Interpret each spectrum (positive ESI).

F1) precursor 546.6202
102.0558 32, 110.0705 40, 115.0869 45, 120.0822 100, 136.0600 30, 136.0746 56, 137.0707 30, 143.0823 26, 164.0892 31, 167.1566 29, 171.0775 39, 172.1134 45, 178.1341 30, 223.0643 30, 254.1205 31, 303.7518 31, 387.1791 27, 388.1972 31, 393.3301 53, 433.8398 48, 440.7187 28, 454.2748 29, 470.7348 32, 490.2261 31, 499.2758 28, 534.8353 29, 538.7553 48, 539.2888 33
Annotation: Likely multiply charged ion. This ion alone may not settle the call. (p = 0.90) The spectrum may be mixed. It comes off at 7.8 min. CE 15.

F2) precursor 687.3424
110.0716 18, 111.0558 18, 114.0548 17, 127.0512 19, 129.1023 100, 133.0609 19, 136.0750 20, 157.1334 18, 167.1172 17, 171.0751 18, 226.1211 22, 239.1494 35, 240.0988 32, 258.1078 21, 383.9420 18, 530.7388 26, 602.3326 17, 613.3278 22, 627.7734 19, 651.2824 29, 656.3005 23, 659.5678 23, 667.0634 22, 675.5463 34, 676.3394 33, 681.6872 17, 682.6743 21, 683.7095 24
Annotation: By mass alone: 129.1023 C6H13N2O+, 114.0548 C5H8NO2+, 111.0558 C5H7N2O+. No confident formula. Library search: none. The spectrum may be mixed. It comes off at 8.3 min. CE 15.

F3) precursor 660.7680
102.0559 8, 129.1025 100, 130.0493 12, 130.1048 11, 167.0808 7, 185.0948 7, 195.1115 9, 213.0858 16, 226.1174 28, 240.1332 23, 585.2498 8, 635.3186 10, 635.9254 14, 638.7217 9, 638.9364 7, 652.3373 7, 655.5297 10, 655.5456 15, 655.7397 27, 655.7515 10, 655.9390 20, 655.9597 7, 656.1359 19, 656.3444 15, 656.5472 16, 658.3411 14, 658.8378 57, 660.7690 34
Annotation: By mass alone: 130.0493 C5H8NO3+, 129.1025 C6H13N2O+, 102.0559 C4H8NO2+. No confident formula. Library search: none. The spectrum may be mixed. It comes off at 7.8 min. CE 15.

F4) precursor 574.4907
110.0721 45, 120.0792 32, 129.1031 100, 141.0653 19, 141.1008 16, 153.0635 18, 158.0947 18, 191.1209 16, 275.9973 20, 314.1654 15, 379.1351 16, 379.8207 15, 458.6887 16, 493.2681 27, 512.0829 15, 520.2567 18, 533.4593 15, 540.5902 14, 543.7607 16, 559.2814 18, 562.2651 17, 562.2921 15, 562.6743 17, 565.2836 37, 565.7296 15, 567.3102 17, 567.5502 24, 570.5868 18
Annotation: By mass alone: 141.0653 C6H9N2O2+, 129.1031 C6H13N2O+. No confident formula. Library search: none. The spectrum may be mixed. It comes off at 7.4 min. CE 15.

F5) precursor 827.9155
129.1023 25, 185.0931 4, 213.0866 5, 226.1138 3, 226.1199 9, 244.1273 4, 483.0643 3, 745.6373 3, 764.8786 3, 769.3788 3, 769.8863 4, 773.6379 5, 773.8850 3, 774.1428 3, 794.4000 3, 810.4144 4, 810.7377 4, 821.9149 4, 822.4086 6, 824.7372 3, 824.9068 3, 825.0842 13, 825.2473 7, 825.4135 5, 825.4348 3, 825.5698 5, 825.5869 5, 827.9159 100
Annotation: Likely multiply charged ion. This ion alone may not settle the call. (p = 0.90) The spectrum may be mixed. It comes off at 7.6 min. CE 15.

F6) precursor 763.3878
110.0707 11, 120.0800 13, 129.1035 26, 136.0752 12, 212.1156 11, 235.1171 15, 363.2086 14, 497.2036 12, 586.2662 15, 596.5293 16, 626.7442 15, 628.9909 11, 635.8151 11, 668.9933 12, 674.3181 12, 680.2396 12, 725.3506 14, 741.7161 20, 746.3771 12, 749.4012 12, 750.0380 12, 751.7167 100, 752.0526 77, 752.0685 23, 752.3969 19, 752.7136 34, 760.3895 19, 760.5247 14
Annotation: By mass alone: 110.0707 C5H8N3+. No confident formula. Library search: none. The spectrum may be mixed. It comes off at 8.7 min. CE 15.

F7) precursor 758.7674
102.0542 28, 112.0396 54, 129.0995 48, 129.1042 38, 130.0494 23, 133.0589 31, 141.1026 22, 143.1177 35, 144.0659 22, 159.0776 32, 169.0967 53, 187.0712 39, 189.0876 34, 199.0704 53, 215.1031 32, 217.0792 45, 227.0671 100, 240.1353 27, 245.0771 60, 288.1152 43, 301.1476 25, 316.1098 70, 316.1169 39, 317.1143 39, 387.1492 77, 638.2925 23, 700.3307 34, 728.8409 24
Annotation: By mass alone: 144.0659 C6H10NO3+, 141.1026 C7H13N2O+, 130.0494 C5H8NO3+, 112.0396 C5H6NO2+. No confident formula. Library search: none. The spectrum may be mixed. It comes off at 7.4 min. CE 15.

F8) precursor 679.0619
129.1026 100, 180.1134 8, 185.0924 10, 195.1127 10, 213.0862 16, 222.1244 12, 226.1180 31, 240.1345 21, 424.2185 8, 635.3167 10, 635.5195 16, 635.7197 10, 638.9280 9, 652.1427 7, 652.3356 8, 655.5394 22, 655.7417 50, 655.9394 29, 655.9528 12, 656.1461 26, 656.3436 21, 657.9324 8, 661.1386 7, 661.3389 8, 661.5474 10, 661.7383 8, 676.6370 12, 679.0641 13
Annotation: By mass alone: 129.1026 C6H13N2O+. No confident formula. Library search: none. The spectrum may be mixed. It comes off at 7.8 min. CE 15.

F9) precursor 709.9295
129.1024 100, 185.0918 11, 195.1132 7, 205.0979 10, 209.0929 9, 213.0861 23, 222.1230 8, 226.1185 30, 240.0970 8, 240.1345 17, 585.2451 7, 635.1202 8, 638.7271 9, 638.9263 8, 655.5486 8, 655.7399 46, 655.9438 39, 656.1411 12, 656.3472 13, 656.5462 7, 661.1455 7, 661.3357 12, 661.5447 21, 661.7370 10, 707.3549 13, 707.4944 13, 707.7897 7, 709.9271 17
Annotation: By mass alone: 129.1024 C6H13N2O+. No confident formula. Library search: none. The spectrum may be mixed. It comes off at 7.6 min. CE 15.

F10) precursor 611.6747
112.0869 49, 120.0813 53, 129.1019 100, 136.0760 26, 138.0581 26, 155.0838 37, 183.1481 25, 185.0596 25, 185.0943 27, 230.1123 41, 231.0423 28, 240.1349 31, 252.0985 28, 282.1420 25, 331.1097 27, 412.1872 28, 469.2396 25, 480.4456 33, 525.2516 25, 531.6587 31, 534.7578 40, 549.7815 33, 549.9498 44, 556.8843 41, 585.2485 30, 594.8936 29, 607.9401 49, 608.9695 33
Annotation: By mass alone: 136.0760 C8H10NO+, 120.0813 C8H10N+, 112.0869 C5H10N3+. Often a marker: 136.0760 (tyrosine immonium), 120.0813 (phenylalanine immonium); isomers are possible. No confident formula. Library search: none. The spectrum may be mixed. It comes off at 7.8 min. CE 15.

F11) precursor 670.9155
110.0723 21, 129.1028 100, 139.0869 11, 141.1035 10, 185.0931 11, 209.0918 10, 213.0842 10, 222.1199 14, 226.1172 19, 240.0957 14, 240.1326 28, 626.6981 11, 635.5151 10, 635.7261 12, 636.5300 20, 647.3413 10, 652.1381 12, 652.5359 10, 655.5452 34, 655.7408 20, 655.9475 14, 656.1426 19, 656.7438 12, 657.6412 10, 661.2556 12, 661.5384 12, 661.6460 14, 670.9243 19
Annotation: By mass alone: 139.0869 C7H11N2O+, 129.1028 C6H13N2O+. No confident formula. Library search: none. The spectrum may be mixed. It comes off at 7.8 min. CE 15.

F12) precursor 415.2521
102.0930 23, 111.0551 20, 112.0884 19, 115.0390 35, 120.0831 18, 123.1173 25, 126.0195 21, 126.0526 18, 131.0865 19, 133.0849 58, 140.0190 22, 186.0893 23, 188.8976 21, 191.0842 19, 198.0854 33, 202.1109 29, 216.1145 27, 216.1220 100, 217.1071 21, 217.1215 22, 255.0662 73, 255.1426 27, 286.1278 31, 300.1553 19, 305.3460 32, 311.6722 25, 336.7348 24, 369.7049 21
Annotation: By mass alone: 126.0195 C5H4NO3+, 123.1173 C9H15+, 115.0390 C5H7O3+, 111.0551 C5H7N2O+. No confident formula. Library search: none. It comes off at 7.4 min. CE 15.

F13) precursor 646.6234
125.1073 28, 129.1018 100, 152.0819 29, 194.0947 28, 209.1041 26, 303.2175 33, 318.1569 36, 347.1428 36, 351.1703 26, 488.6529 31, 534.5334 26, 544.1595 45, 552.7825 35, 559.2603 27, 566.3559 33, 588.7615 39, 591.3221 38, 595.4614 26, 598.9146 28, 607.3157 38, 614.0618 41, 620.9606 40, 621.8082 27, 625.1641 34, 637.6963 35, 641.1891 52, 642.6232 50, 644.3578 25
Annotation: By mass alone: 152.0819 C7H10N3O+, 125.1073 C7H13N2+. No confident formula. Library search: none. The spectrum may be mixed. It comes off at 8.0 min. CE 15.

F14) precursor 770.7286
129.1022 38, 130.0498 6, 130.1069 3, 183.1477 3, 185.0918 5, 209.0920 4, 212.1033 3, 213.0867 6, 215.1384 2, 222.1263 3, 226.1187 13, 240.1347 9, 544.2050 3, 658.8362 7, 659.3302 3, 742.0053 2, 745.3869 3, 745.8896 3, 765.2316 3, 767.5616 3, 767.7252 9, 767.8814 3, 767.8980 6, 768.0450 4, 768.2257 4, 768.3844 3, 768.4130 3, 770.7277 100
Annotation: By mass alone: 130.0498 C5H8NO3+. No confident formula. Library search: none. The spectrum may be mixed. It comes off at 7.5 min. CE 15.

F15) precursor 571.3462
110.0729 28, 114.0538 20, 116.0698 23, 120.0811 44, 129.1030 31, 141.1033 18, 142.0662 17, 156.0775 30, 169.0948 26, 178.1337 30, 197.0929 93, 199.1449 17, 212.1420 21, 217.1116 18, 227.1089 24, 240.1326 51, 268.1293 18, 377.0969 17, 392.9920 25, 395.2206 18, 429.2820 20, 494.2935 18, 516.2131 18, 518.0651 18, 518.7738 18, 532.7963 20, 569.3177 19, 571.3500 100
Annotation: By mass alone: 129.1030 C6H13N2O+, 120.0811 C8H10N+. Often a marker: 120.0811 (phenylalanine immonium); isomers are possible. No confident formula. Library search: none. The spectrum may be mixed. It comes off at 8.9 min. CE 15.

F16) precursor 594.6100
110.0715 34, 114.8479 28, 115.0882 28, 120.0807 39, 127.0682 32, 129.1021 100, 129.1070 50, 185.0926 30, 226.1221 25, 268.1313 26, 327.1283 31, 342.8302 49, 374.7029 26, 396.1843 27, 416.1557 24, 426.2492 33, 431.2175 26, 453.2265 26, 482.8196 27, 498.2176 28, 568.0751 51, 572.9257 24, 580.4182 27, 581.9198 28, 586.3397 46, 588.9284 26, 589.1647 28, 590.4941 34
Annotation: By mass alone: 120.0807 C8H10N+, 110.0715 C5H8N3+. Often a marker: 120.0807 (phenylalanine immonium), 110.0715 (histidine immonium); isomers are possible. No confident formula. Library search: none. The spectrum may be mixed. It comes off at 8.8 min. CE 15.

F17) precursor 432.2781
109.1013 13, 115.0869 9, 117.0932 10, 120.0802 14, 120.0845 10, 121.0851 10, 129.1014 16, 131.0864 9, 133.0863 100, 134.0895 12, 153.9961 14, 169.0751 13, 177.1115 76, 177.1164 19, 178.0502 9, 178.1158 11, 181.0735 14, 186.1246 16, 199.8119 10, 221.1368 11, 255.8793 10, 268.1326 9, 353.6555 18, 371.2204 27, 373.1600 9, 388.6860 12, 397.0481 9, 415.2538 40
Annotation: Ion formula probably C18H42NO10+. (p = 0.54). It comes off at 7.5 min. CE 15.
Annotated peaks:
  109.1013 C8H13+
  120.0802 C8H10N+
  121.0851 C5H13O3+
  131.0864 C10H11+
  133.0863 C6H13O3+
  177.1115 C8H17O4+
  178.0502 C9H8NO3+
  181.0735 C9H11NO3+•
  415.2538 C18H39O10+

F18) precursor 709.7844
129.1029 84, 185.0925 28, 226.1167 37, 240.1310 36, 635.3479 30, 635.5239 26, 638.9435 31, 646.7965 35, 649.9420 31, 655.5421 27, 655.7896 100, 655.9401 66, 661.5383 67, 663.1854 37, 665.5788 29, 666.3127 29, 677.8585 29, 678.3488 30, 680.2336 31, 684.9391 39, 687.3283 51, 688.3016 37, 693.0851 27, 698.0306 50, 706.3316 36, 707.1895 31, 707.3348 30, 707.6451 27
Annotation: By mass alone: 129.1029 C6H13N2O+. No confident formula. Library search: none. The spectrum may be mixed. It comes off at 8.0 min. CE 15.

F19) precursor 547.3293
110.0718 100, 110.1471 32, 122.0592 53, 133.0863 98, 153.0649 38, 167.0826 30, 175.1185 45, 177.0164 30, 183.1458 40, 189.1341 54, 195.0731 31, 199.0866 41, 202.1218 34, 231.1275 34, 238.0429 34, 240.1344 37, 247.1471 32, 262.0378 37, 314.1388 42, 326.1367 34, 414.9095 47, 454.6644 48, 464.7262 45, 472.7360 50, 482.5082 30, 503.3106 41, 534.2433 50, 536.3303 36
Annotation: Ion formula probably C24H51O13+. This scan alone may not settle the call. Much of the strong signal is not assigned to this ion. The spectrum may be mixed. It comes off at 8.9 min. CE 15.

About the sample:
Instrument: Waters SYNAPT G2-S
